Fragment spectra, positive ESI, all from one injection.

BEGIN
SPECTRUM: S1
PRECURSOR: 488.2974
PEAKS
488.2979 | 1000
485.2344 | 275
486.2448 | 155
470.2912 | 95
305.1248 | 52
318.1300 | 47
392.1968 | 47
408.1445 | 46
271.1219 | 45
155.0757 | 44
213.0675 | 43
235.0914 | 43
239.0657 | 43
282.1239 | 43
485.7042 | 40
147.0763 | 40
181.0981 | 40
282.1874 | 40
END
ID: Ion formula probably C26H43NNaO6+. This scan alone may not settle the call. Retention time: 3.0 min.

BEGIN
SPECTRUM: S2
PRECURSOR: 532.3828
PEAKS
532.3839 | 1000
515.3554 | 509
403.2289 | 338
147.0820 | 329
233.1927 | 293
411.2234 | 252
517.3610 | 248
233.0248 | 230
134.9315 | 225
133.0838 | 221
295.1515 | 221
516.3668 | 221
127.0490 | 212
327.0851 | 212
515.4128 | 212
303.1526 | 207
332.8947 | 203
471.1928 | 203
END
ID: Ion formula probably C28H54NO8+. This scan alone may not settle the call. Some main peaks are unassigned, so the spectrum may be mixed. Retention time: 5.4 min.

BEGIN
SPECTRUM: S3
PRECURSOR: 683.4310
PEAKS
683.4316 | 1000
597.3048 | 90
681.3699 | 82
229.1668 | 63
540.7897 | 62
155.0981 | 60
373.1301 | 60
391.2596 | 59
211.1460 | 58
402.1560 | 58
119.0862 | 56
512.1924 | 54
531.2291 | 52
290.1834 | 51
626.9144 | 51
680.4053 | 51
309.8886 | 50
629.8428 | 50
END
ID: Ion formula probably C35H64NaO11+. Another ion of the same compound would help confirm this. Retention time: 6.0 min.

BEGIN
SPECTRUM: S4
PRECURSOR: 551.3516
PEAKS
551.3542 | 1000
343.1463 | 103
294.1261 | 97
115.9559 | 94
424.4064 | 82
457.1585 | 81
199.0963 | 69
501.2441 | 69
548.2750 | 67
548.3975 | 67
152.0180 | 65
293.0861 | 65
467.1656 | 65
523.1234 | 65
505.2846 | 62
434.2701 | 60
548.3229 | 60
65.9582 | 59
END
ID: Ion formula probably C29H52NaO8+. Another ion of the same compound would help confirm this. Retention time: 6.1 min.

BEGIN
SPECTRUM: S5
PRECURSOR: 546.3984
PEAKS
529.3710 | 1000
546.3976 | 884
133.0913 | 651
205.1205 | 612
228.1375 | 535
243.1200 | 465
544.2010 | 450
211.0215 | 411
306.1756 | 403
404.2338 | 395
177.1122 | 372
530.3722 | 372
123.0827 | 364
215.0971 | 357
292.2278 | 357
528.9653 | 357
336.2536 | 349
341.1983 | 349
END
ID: Ion formula probably C29H56NO8+. This scan alone may not settle the call. (p = 0.82). Retention time: 6.3 min.
Annotated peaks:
  205.1205 C13H17O2+
  211.0215 C9H7O6+
  228.1375 C15H18NO+
  243.1200 C12H19O5+
  292.2278 C18H30NO2+
  529.3710 C29H53O8+ loss of NH3
  546.3976 precursor

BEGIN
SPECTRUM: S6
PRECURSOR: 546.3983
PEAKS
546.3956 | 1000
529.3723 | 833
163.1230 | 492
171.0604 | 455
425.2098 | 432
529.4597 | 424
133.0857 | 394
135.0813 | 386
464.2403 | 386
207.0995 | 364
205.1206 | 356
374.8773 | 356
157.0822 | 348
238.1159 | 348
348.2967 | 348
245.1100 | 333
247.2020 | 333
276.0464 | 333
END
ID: Ion formula probably C29H56NO8+. This scan alone may not settle the call. Some main peaks are unassigned, so the spectrum may be mixed. Retention time: 6.3 min.

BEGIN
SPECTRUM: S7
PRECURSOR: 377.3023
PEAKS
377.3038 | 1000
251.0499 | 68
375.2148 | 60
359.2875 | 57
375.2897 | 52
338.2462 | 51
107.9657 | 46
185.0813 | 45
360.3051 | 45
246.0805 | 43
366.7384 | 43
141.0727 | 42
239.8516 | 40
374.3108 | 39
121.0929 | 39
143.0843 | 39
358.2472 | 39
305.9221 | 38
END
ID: Ion formula probably C22H42NaO3+. Another ion of the same compound would help confirm this. Retention time: 8.0 min.

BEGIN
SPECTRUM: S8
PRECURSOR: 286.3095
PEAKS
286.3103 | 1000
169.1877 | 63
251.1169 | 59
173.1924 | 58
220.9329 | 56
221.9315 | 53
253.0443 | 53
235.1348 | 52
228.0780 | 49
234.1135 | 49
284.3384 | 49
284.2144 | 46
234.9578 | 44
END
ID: Ion formula probably C18H40NO+. This scan alone may not settle the call. Retention time: 8.2 min.

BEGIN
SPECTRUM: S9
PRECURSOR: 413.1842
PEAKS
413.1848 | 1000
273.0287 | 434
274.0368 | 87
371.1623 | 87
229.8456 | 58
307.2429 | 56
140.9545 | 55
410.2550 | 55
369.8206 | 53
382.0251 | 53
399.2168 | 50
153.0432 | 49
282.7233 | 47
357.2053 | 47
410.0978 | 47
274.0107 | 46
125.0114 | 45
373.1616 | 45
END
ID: [M+Na]+ of C22H31O4P; best candidate, uncertain: Isodecyl diphenyl phosphate, CC(C)CCCCCCCOP(=O)(Oc1ccccc1)Oc1ccccc1. Retention time: 8.4 min.

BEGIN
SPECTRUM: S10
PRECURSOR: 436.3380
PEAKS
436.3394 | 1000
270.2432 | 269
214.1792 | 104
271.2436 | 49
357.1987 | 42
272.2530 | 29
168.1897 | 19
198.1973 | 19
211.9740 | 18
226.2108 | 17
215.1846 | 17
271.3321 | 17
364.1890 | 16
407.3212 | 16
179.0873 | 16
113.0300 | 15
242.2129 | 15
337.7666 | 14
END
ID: Ion formula probably C24H47NNaO4+. Another ion of the same compound would help confirm this. (p = 0.77). Retention time: 8.6 min.
Annotated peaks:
  214.1792 C12H24NO2+
  242.2129 C14H28NO2+ loss of C10H19NaO2
  270.2432 C16H32NO2+ loss of C8H15NaO2
  436.3394 precursor

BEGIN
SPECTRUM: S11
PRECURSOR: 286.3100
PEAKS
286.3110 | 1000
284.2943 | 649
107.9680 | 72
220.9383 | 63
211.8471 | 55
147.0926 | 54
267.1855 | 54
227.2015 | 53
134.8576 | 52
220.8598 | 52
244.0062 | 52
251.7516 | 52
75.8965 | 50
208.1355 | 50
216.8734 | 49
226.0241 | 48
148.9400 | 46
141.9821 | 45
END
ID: Composition C18H40NO+; not identified further. This scan alone may not settle the call. Retention time: 9.2 min.

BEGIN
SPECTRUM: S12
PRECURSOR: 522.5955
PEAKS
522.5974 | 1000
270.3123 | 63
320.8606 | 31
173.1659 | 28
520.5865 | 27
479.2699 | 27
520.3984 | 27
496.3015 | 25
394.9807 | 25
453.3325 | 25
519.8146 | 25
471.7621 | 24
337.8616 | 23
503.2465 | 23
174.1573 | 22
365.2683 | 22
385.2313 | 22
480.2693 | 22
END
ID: Ion formula probably C36H76N+. This scan alone may not settle the call. Retention time: 9.3 min.

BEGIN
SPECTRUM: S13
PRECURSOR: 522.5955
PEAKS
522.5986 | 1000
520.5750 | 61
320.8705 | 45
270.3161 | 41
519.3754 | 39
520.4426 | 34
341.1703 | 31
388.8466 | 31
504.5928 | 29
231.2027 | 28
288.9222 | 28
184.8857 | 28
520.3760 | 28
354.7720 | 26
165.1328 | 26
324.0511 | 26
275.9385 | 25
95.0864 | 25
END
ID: Ion formula probably C36H76N+. This scan alone may not settle the call. Retention time: 9.4 min.

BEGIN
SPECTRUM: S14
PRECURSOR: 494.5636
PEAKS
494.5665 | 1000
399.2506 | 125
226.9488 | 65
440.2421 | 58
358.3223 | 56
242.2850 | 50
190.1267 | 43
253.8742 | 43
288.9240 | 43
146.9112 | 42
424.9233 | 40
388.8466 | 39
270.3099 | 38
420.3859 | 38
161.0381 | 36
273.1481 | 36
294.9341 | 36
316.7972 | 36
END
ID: Ion formula probably C34H72N+. This scan alone may not settle the call. Retention time: 9.7 min.

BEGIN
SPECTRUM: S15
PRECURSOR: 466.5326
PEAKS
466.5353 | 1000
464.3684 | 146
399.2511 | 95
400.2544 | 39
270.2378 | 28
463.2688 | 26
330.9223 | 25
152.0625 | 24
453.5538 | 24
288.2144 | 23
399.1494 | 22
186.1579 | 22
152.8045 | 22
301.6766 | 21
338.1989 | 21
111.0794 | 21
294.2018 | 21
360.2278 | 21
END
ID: Ion formula probably C32H68N+. This scan alone may not settle the call. Retention time: 9.7 min.

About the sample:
Organism or sample type: Cyanobacteria
Mass spectrometer: maXis
Preparation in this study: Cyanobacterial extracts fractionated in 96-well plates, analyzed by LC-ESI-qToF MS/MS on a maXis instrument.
Run details: method: LC-ESI-qToF MS/MS, maXis
Data set: Cyanobacteria
MassIVE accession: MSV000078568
